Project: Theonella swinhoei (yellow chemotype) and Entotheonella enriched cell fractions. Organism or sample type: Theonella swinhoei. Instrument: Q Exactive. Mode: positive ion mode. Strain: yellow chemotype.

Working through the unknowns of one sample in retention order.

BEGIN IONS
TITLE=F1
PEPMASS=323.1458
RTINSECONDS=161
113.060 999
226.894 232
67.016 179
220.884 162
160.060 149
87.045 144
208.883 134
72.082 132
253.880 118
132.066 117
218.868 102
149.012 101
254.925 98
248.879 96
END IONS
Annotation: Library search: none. Formula: undetermined. Low-mass fragments fit 132.066 C5H10NO3+, 87.045 C4H7O2+, 72.082 C4H10N+.

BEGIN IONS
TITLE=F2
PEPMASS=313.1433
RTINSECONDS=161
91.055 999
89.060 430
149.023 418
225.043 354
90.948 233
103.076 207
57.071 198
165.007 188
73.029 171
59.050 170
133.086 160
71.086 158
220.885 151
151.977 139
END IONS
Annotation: [M+H]+ of C19H20O4; a weak lead is Benzyl butyl phthalate, CCCCOC(=O)c1ccccc1C(=O)OCc1ccccc1 or something close to it.
Ranked candidates for C19H20O4 [M+H]+: Benzyl butyl phthalate, CCCCOC(=O)c1ccccc1C(=O)OCc1ccccc1, p=62% | 2-(1-phenylpentoxycarbonyl)benzoic acid, CCCCC(OC(=O)c1ccccc1C(=O)O)c1ccccc1, p=9% | 4-O-benzyl 1-O-butyl benzene-1,4-dicarboxylate, CCCCOC(=O)c1ccc(C(=O)OCc2ccccc2)cc1, p=7% | not listed, p=22%
Peak formulas, by exact mass: 57.071: C4H9+ | 59.050: C3H7O+ | 71.086: C5H11+ | 73.029: C3H5O2+ | 91.055: C7H7+ | 103.076: C5H11O2+

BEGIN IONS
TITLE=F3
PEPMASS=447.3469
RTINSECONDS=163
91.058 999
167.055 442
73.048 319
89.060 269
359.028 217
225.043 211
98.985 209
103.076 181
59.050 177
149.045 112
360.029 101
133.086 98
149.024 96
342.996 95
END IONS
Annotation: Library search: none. Formula: undetermined. Low-mass fragments fit 89.060 C4H9O2+, 59.050 C3H7O+. Often a marker: 89.060 (polyethylene glycol unit); isomers are possible.

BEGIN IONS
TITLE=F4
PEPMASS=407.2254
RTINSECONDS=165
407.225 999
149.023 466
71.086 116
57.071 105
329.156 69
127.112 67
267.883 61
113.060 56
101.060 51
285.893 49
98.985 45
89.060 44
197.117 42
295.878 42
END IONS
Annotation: Tentatively COCCOCCOCCOCCOCCOCCOCCOCCO (C17H36O9, [M+Na]+). This ion alone may not settle the call.
Peak formulas, by exact mass: 57.071: C4H9+ | 71.086: C5H11+ | 89.060: C4H9O2+ | 101.060: C5H9O2+ | 113.060: C6H9O2+ | 127.112: C8H15O+ | 407.225: precursor

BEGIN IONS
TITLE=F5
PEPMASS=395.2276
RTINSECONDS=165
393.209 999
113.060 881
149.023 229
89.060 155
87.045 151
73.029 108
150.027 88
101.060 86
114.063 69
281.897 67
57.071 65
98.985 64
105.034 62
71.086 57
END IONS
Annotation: Likely formula C18H34O9 ([M+H]+, ion C18H35O9+).
Ranked candidates for C18H34O9 [M+H]+: C=C(C)C(=O)OCCOCCOCCOCCOCCOCCOCCO, p=51% | not listed, p=49%
Peak formulas, by exact mass: 57.071: C4H9+ | 71.086: C5H11+ | 73.029: C3H5O2+ | 87.045: C4H7O2+ | 89.060: C4H9O2+ | 101.060: C5H9O2+ | 105.034: C7H5O+ | 113.060: C6H9O2+

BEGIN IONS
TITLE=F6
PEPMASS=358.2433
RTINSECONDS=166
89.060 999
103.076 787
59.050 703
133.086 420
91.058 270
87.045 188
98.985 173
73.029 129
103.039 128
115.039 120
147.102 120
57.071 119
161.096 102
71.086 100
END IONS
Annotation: Tentatively COCCOCCOCCOCCOCCOCCOCCO (C15H32O8, [M+NH4]+).
Ranked candidates for C15H32O8 [M+NH4]+: COCCOCCOCCOCCOCCOCCOCCO, p=57% | COCCOCCOCCOCOCCOCCOCCOC, p=3% | not listed, p=40%
Peak formulas, by exact mass: 57.071: C4H9+ | 59.050: C3H7O+ | 71.086: C5H11+ | 73.029: C3H5O2+ | 87.045: C4H7O2+ | 89.060: C4H9O2+ | 103.039: C4H7O3+ | 103.076: C5H11O2+ | 115.039: C5H7O3+ | 147.102: C7H15O3+ | 161.096: C11H13O+ (C4H23NO7 lost)

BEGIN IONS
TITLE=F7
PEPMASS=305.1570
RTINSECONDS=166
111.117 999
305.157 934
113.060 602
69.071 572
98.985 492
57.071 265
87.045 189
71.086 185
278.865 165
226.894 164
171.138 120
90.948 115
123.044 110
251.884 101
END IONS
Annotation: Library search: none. Candidate ion formulas, none certain: C12H26NaO7+ 0.14. Low-mass fragments fit 111.117 C8H15+, 87.045 C4H7O2+, 71.086 C5H11+, 69.071 C5H9+, 57.071 C4H9+.

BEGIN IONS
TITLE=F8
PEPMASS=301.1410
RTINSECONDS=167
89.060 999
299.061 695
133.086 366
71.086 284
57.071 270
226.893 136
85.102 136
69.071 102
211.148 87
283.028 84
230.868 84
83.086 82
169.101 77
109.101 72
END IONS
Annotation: Ion formula probably C16H22NaO4+. This ion alone may not settle the call.
Peak formulas, by exact mass: 57.071: C4H9+ | 69.071: C5H9+ | 71.086: C5H11+ | 83.086: C6H11+ | 85.102: C6H13+ | 109.101: C8H13+ (C8H9NaO4 lost)

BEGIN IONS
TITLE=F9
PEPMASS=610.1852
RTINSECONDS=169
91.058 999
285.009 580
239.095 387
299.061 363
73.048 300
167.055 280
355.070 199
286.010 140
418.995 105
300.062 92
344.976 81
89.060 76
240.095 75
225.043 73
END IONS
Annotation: Likely siloxane background ion.

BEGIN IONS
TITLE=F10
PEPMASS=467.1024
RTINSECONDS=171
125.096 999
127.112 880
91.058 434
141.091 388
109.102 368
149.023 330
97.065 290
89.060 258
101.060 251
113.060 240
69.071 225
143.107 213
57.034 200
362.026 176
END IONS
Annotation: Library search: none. Formula: undetermined. Low-mass fragments fit 89.060 C4H9O2+, 69.071 C5H9+, 57.034 C3H5O+. Often a marker: 89.060 (polyethylene glycol unit); isomers are possible.

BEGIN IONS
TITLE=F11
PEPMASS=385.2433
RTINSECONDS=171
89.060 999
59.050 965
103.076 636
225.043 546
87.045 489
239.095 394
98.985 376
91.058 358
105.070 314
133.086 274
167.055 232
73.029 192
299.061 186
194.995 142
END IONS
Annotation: Ion formula probably C17H37O9+. This ion alone may not settle the call.
Peak formulas, by exact mass: 59.050: C3H7O+ | 73.029: C3H5O2+ | 87.045: C4H7O2+ | 89.060: C4H9O2+ | 103.076: C5H11O2+ | 105.070: C8H9+ | 167.055: C5H11O6+

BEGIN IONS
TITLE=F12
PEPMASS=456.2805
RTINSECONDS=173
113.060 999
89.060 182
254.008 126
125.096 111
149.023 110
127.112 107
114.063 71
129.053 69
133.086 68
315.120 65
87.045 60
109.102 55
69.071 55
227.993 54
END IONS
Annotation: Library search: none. Formula: undetermined. Low-mass fragments fit 89.060 C4H9O2+, 87.045 C4H7O2+, 69.071 C5H9+. Often a marker: 89.060 (polyethylene glycol unit); isomers are possible.

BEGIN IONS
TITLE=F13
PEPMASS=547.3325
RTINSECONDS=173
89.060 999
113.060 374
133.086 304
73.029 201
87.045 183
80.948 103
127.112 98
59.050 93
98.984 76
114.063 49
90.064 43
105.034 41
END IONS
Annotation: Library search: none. Candidate ion formulas, none certain: C24H51O13+ 0.28. Low-mass fragments fit 89.060 C4H9O2+, 87.045 C4H7O2+, 73.029 C3H5O2+, 59.050 C3H7O+. Often a marker: 89.060 (polyethylene glycol unit); isomers are possible.

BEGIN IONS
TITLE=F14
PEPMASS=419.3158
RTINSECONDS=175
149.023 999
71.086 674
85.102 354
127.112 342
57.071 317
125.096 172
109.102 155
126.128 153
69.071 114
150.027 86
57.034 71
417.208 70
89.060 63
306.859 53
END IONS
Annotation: Likely formula C26H42O4 ([M+H]+, ion C26H43O4+).
Ranked candidates for C26H42O4 [M+H]+: Diisononyl phthalate, CC(C)CCCCCCOC(=O)c1ccccc1C(=O)OCCCCCCC(C)C, p=30% | Bis(3,5,5-trimethylhexyl) phthalate, CC(CCOC(=O)c1ccccc1C(=O)OCCC(C)CC(C)(C)C)CC(C)(C)C, p=5% | bis(2,4-dimethylheptyl) benzene-1,2-dicarboxylate, CCCC(C)CC(C)COC(=O)c1ccccc1C(=O)OCC(C)CC(C)CCC, p=3% | not listed, p=62%
Peak formulas, by exact mass: 57.034: C3H5O+ | 57.071: C4H9+ | 69.071: C5H9+ | 71.086: C5H11+ | 85.102: C6H13+ | 109.102: C8H13+ | 125.096: C8H13O+ | 127.112: C8H15O+

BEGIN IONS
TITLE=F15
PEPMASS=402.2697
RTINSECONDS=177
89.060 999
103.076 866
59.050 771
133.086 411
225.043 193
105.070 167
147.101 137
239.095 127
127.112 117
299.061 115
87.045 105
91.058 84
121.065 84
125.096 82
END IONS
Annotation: Tentatively COCCOCCOCCOCCOCCOCCOCCOCCO (C17H36O9, [M+NH4]+).
Ranked candidates for C17H36O9 [M+NH4]+: COCCOCCOCCOCCOCCOCCOCCOCCO, p=56% | not listed, p=44%
Peak formulas, by exact mass: 59.050: C3H7O+ | 87.045: C4H7O2+ | 89.060: C4H9O2+ | 103.076: C5H11O2+ | 105.070: C8H9+ | 121.065: C8H9O+ | 125.096: C8H13O+ | 127.112: C8H15O+ | 147.101: C7H15O3+

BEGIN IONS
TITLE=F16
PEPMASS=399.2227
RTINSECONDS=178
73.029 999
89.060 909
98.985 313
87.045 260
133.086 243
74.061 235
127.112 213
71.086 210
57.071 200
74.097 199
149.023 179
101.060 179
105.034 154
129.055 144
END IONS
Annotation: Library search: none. Formula: undetermined. Low-mass fragments fit 89.060 C4H9O2+, 87.045 C4H7O2+, 74.097 C4H12N+, 74.061 C3H8NO+, 73.029 C3H5O2+, 71.086 C5H11+, 57.071 C4H9+. Often a marker: 89.060 (polyethylene glycol unit); isomers are possible.

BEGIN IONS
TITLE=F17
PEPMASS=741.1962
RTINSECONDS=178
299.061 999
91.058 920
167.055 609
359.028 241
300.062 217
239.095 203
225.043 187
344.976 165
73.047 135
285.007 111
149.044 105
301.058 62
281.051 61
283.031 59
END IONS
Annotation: Likely siloxane background ion.

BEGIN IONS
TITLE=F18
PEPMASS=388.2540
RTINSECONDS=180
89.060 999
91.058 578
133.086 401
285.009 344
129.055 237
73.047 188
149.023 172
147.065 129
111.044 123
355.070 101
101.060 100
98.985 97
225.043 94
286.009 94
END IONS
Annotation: [M+NH4]+ of C16H34O9; a weak lead is Octaethylene glycol, OCCOCCOCCOCCOCCOCCOCCOCCO or something close to it.
Ranked candidates for C16H34O9 [M+NH4]+: Octaethylene glycol, OCCOCCOCCOCCOCCOCCOCCOCCO, p=29% | not listed, p=71%
Peak formulas, by exact mass: 89.060: C4H9O2+ | 101.060: C5H9O2+ | 111.044: C6H7O2+ | 129.055: C6H9O3+ | 147.065: C6H11O4+

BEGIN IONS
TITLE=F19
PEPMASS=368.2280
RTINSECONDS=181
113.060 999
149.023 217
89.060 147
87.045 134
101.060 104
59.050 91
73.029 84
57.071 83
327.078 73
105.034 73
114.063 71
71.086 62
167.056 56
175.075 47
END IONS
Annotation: Likely formula C16H30O8 ([M+NH4]+, ion C16H34NO8+).
Ranked candidates for C16H30O8 [M+NH4]+: C=C(C)C(=O)OCCOCCOCCOCCOCCOCCO, p=24% | not listed, p=76%
Peak formulas, by exact mass: 57.071: C4H9+ | 59.050: C3H7O+ | 71.086: C5H11+ | 73.029: C3H5O2+ | 87.045: C4H7O2+ | 89.060: C4H9O2+ | 101.060: C5H9O2+ | 105.034: C7H5O+ | 113.060: C6H9O2+ | 167.056: C5H11O6+ | 175.075: C11H11O2+ (C5H23NO6 lost)

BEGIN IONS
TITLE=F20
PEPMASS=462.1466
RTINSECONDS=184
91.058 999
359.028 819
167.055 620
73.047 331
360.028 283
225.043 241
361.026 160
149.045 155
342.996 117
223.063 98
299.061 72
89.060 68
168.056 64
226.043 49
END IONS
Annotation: Likely siloxane background ion.

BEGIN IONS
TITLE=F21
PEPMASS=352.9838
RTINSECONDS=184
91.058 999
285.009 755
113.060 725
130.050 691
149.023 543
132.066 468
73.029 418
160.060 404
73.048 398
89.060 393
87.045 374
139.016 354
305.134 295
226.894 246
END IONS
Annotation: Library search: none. Formula: undetermined. Low-mass fragments fit 132.066 C5H10NO3+, 89.060 C4H9O2+, 87.045 C4H7O2+, 73.029 C3H5O2+. Often a marker: 89.060 (polyethylene glycol unit); isomers are possible.

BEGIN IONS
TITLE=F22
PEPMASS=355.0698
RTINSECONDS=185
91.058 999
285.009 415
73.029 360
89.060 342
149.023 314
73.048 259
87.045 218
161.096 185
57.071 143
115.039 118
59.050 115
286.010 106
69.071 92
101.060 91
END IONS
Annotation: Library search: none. Formula: undetermined. Low-mass fragments fit 89.060 C4H9O2+, 87.045 C4H7O2+, 73.029 C3H5O2+, 69.071 C5H9+, 59.050 C3H7O+, 57.071 C4H9+. Often a marker: 89.060 (polyethylene glycol unit); isomers are possible.

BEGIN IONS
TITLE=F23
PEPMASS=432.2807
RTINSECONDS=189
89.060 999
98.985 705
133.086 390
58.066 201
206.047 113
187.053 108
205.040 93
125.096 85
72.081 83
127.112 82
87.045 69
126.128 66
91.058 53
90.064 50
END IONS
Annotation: Ion formula probably C18H42NO10+.
Peak formulas, by exact mass: 87.045: C4H7O2+ | 89.060: C4H9O2+ | 125.096: C8H13O+ | 127.112: C8H15O+

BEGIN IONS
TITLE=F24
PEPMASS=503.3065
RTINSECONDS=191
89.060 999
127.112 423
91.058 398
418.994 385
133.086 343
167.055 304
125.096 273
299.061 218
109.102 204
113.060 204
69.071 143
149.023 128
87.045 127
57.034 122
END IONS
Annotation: Likely undecaethylene glycol, OCCOCCOCCOCCOCCOCCOCCOCCOCCOCCOCCO (C22H46O12, [M+H]+).
Ranked candidates for C22H46O12 [M+H]+: undecaethylene glycol, OCCOCCOCCOCCOCCOCCOCCOCCOCCOCCOCCO, p=85% | not listed, p=15%
Peak formulas, by exact mass: 57.034: C3H5O+ | 69.071: C5H9+ | 87.045: C4H7O2+ | 89.060: C4H9O2+ from *CCOCCO | 109.102: C8H13+ | 113.060: C6H9O2+ | 125.096: C8H13O+ | 127.112: C8H15O+ | 167.055: C5H11O6+

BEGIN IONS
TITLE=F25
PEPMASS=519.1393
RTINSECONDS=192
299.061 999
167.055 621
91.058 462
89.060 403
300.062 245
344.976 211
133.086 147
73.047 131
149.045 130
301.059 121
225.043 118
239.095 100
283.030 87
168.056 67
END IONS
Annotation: Likely siloxane background ion.

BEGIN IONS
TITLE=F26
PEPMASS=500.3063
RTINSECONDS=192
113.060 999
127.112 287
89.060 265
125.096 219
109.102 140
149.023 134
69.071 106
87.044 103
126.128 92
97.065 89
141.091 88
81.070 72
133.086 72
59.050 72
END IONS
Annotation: Ion formula probably C22H46NO11+. This scan alone may not settle the call.
Ranked candidates for C22H42O11 [M+NH4]+: C=C(C)C(=O)OCCOCCOCCOCCOCCOCCOCCOCCOCCO, p=31% | not listed, p=69%
Peak formulas, by exact mass: 59.050: C3H7O+ | 69.071: C5H9+ | 81.070: C6H9+ | 87.044: C4H7O2+ | 89.060: C4H9O2+ | 97.065: C6H9O+ | 109.102: C8H13+ | 113.060: C6H9O2+ | 125.096: C8H13O+ | 127.112: C8H15O+ | 141.091: C8H13O2+

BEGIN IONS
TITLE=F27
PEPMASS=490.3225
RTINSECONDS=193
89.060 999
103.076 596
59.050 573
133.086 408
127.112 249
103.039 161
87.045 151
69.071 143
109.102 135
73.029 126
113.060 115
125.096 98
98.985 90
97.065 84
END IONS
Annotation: [M+NH4]+ of C21H44O11; a weak lead is COCCOCCOCCOCCOCCOCCOCCOCCOCCOCCO or something close to it.
Ranked candidates for C21H44O11 [M+NH4]+: COCCOCCOCCOCCOCCOCCOCCOCCOCCOCCO, p=41% | not listed, p=59%
Peak formulas, by exact mass: 59.050: C3H7O+ | 69.071: C5H9+ | 73.029: C3H5O2+ | 87.045: C4H7O2+ | 89.060: C4H9O2+ | 97.065: C6H9O+ | 103.039: C4H7O3+ | 103.076: C5H11O2+ | 109.102: C8H13+ | 113.060: C6H9O2+ | 125.096: C8H13O+ | 127.112: C8H15O+

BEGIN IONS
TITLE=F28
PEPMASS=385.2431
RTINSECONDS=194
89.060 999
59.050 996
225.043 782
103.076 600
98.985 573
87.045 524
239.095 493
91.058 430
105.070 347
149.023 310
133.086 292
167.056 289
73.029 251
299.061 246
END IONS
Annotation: Ion formula probably C17H37O9+. This ion alone may not settle the call.
Peak formulas, by exact mass: 59.050: C3H7O+ | 73.029: C3H5O2+ | 87.045: C4H7O2+ | 89.060: C4H9O2+ | 103.076: C5H11O2+ | 105.070: C8H9+ | 167.056: C5H11O6+

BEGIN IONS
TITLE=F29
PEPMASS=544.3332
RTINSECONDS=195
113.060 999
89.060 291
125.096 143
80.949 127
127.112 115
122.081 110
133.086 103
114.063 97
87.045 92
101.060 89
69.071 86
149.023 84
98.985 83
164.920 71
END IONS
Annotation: Likely formula C24H46O12 ([M+NH4]+, ion C24H50NO12+).
Ranked candidates for C24H46O12 [M+NH4]+: C=C(C)C(=O)OCCOCCOCCOCCOCCOCCOCCOCCOCCOCCO, p=37% | C#COCCOCCOCCOCCOCCOCCOCCOCCOCCOCCOCCO, p=7% | not listed, p=56%
Peak formulas, by exact mass: 69.071: C5H9+ | 87.045: C4H7O2+ | 89.060: C4H9O2+ | 101.060: C5H9O2+ | 113.060: C6H9O2+ | 125.096: C8H13O+ | 127.112: C8H15O+
